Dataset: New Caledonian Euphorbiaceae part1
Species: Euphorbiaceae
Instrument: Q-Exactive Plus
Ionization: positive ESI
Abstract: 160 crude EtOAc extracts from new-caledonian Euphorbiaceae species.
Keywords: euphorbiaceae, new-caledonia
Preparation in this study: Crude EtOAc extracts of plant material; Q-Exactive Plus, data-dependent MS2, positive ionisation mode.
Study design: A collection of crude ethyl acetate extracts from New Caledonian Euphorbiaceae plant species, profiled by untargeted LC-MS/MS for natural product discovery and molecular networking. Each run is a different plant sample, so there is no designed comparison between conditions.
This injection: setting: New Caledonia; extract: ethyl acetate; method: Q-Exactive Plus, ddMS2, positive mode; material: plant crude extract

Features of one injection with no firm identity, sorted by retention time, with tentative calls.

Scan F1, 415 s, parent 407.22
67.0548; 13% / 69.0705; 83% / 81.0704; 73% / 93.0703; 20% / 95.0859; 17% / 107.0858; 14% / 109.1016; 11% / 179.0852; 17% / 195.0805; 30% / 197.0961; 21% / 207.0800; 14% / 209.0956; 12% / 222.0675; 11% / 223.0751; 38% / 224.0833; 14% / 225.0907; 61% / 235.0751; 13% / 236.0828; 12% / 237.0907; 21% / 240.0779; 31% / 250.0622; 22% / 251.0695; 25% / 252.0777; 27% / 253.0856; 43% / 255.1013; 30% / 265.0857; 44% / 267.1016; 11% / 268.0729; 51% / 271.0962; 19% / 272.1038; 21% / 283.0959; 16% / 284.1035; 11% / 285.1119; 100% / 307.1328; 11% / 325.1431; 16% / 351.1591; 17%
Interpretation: Likely metal adduct ion.

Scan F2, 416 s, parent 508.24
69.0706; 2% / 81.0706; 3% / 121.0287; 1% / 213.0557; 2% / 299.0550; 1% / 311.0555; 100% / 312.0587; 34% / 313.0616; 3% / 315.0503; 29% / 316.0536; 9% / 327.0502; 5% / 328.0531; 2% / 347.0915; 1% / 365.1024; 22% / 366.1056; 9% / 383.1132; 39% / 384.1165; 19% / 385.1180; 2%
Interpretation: Ion C30H35O7+, likely [M+H]+ of C30H34O7; structure open. What was isolated is the M+1 isotope of that ion.

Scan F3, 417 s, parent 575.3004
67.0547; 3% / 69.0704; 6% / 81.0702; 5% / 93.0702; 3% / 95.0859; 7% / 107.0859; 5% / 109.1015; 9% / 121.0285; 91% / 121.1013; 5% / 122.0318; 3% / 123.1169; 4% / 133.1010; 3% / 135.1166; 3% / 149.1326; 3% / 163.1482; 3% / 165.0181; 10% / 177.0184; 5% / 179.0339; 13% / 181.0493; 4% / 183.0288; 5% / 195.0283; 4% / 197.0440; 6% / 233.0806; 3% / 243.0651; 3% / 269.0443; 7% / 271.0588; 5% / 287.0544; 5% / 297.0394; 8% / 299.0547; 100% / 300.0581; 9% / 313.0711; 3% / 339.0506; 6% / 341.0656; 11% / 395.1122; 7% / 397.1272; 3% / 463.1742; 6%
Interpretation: By mass alone: 109.1015 C8H13+, 95.0859 C7H11+, 81.0702 C6H9+, 69.0704 C5H9+.

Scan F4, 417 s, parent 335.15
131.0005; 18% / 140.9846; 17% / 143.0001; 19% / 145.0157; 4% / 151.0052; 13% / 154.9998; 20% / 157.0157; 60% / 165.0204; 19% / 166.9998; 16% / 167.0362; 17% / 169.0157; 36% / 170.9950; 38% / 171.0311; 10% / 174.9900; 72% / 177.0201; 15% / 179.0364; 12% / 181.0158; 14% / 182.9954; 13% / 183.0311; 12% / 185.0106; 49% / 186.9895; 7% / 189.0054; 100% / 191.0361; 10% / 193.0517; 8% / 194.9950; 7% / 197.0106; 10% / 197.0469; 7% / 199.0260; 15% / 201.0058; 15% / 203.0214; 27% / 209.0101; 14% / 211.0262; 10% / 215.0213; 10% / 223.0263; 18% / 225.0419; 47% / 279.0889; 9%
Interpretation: Reads as nickel adduct ion (NiC16H27N3O+).

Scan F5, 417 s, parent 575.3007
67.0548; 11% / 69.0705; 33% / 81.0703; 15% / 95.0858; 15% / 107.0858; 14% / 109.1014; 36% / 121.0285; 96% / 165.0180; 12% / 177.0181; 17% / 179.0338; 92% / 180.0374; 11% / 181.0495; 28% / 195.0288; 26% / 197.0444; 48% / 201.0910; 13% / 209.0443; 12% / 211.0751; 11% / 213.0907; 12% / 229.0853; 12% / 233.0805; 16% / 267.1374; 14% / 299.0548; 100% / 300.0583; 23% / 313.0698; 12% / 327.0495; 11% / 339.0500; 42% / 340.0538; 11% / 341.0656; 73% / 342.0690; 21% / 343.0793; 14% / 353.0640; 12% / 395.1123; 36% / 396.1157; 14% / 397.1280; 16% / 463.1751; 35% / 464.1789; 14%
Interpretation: By mass alone: 165.0180 C8H5O4+, 109.1014 C8H13+, 107.0858 C8H11+, 95.0858 C7H11+, 81.0703 C6H9+, 69.0705 C5H9+, 67.0548 C5H7+.

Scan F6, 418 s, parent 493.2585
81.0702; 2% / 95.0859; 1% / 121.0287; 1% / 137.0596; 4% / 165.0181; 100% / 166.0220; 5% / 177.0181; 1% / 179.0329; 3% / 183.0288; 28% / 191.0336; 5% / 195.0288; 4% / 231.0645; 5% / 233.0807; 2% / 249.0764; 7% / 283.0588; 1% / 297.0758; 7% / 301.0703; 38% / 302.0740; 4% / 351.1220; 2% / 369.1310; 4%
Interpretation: No annotation.

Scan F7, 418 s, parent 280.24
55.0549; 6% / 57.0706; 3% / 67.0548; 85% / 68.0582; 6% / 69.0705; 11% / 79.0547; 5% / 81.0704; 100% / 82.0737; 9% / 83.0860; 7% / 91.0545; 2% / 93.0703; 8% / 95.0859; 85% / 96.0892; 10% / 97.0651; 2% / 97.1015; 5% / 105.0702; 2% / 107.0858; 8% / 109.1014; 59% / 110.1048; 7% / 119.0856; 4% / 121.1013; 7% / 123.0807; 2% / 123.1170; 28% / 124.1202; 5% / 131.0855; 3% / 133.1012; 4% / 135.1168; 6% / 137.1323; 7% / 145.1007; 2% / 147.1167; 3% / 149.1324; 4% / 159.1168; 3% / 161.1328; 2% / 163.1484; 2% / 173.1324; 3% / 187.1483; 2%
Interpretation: By mass alone: 137.1323 C10H17+, 135.1168 C10H15+, 123.1170 C9H15+, 109.1014 C8H13+, 107.0858 C8H11+, 95.0859 C7H11+, 93.0703 C7H9+, 83.0860 C6H11+, 81.0704 C6H9+, 69.0705 C5H9+, 67.0548 C5H7+.

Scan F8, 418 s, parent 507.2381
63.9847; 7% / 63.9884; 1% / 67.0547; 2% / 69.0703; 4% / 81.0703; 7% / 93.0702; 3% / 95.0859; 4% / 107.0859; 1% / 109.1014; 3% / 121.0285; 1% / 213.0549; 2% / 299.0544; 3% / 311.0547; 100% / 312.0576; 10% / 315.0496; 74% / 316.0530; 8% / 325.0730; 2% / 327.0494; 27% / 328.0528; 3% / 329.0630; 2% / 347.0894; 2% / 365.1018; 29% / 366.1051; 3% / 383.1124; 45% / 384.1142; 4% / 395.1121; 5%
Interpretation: By mass alone: 81.0703 C6H9+.

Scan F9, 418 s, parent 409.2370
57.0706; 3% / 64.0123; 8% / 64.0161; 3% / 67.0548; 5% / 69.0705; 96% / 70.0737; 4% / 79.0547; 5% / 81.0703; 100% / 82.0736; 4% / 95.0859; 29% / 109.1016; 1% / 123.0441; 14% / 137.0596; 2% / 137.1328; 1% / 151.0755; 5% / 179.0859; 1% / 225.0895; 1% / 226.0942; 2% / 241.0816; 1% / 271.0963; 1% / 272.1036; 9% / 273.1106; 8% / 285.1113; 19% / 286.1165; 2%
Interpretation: By mass alone: 123.0441 C7H7O2+, 95.0859 C7H11+, 81.0703 C6H9+, 79.0547 C6H7+, 69.0705 C5H9+.

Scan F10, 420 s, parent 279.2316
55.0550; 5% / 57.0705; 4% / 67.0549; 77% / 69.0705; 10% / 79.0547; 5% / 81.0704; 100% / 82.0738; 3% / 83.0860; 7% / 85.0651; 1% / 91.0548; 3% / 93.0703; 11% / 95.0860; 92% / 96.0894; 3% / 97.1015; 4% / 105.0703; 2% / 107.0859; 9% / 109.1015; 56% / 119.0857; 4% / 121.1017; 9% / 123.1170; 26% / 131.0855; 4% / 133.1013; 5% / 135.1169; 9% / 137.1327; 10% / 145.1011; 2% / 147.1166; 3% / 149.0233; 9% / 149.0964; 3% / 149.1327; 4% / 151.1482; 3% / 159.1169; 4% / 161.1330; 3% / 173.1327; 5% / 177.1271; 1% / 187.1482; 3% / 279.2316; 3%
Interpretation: By mass alone: 137.1327 C10H17+, 135.1169 C10H15+, 133.1013 C10H13+, 123.1170 C9H15+, 109.1015 C8H13+, 107.0859 C8H11+, 95.0860 C7H11+, 93.0703 C7H9+, 83.0860 C6H11+, 81.0704 C6H9+, 69.0705 C5H9+.

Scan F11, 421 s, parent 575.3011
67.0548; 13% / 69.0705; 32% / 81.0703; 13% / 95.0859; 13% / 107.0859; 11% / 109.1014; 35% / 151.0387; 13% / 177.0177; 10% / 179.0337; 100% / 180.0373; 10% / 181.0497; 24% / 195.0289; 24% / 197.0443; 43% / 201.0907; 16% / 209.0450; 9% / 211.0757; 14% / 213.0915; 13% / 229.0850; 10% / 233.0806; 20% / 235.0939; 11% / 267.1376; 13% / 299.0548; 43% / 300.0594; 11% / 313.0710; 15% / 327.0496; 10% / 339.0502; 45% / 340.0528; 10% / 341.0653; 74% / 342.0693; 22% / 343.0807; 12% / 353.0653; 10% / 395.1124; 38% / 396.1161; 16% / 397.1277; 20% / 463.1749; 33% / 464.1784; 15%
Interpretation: By mass alone: 151.0387 C8H7O3+, 109.1014 C8H13+, 107.0859 C8H11+, 95.0859 C7H11+, 81.0703 C6H9+, 69.0705 C5H9+, 67.0548 C5H7+.

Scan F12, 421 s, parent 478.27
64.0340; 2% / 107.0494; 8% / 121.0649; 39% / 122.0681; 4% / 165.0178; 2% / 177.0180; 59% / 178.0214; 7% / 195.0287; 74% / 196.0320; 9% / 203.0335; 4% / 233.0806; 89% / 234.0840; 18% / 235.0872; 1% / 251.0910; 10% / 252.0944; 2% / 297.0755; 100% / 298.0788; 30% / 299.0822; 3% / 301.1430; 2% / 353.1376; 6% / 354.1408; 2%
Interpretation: By mass alone: 121.0649 C8H9O+, 107.0494 C7H7O+.

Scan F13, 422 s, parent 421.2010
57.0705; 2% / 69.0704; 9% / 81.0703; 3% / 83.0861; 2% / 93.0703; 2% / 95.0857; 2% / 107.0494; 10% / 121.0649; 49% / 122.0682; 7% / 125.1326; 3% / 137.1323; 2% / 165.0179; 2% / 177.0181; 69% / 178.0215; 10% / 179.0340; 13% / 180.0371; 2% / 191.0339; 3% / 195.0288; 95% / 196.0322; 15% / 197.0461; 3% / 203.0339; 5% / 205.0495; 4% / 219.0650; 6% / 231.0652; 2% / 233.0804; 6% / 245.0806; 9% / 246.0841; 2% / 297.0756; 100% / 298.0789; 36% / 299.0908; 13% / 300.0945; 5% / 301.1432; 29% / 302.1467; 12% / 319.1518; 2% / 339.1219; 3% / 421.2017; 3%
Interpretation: By mass alone: 121.0649 C8H9O+, 107.0494 C7H7O+, 69.0704 C5H9+.

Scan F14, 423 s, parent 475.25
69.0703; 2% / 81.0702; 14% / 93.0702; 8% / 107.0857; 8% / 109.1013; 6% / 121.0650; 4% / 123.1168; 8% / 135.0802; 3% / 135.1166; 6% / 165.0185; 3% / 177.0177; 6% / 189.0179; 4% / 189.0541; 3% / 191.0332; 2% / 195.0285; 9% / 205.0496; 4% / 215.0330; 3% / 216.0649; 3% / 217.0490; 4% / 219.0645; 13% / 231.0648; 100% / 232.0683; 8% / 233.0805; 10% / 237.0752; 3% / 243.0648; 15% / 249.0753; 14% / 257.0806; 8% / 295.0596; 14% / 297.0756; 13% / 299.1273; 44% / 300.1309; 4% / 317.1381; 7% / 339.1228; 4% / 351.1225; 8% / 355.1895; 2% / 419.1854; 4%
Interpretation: By mass alone: 135.1166 C10H15+, 123.1168 C9H15+, 109.1013 C8H13+, 107.0857 C8H11+, 93.0702 C7H9+, 81.0702 C6H9+.

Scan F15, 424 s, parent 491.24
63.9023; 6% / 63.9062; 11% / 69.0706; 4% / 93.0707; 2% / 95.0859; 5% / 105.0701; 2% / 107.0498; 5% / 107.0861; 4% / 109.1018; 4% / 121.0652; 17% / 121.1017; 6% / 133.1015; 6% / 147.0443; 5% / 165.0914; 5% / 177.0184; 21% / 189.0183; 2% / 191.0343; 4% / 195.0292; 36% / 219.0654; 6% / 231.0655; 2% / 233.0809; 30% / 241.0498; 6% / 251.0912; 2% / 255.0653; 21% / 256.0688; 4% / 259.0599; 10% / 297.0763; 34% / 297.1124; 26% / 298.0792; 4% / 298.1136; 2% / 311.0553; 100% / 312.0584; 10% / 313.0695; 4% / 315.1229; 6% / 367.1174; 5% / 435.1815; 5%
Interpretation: By mass alone: 165.0914 C10H13O2+, 133.1015 C10H13+, 121.0652 C8H9O+, 95.0859 C7H11+.

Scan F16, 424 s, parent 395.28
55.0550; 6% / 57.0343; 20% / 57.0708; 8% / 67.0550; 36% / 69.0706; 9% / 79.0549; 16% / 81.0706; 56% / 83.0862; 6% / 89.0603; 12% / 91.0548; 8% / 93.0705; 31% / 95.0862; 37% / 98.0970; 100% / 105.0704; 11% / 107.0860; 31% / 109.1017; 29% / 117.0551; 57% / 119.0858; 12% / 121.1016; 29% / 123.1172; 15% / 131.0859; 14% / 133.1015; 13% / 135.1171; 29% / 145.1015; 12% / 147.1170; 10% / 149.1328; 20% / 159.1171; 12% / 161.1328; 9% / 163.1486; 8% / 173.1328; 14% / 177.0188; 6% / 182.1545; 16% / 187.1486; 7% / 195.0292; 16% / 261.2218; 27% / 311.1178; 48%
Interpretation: By mass alone: 173.1328 C13H17+, 163.1486 C12H19+, 161.1328 C12H17+, 159.1171 C12H15+, 149.1328 C11H17+, 147.1170 C11H15+, 145.1015 C11H13+, 135.1171 C10H15+, 133.1015 C10H13+, 131.0859 C10H11+, 123.1172 C9H15+, 119.0858 C9H11+, 117.0551 C5H9O3+, 109.1017 C8H13+, 107.0860 C8H11+, 105.0704 C8H9+, 98.0970 C6H12N+, 95.0862 C7H11+, 93.0705 C7H9+, 91.0548 C7H7+, 89.0603 C4H9O2+, 83.0862 C6H11+, 79.0549 C6H7+.
